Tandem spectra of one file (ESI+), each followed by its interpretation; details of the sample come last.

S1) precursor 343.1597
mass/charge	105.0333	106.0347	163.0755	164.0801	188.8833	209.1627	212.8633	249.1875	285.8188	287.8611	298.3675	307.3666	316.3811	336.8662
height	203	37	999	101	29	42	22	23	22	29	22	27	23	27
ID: Tentative formulas, best first: C13H27O10+, score 0.11. Retention 11.4 min.

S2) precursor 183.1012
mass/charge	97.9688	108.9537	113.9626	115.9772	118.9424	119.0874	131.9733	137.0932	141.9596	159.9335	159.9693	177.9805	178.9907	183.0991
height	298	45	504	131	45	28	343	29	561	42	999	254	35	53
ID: Reads as inorganic or metal-containing ion. (p = 0.80). Retention 11.5 min.

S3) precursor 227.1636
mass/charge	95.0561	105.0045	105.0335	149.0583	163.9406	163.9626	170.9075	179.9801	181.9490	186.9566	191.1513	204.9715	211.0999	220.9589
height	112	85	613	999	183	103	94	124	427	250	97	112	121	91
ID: Not annotated. Retention 11.6 min.

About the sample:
Source: Homo sapiens
Acquired on: maXis
Material: feces
Dataset: Danone fermentation study
Tags: fecal, fermentation, fermented foods
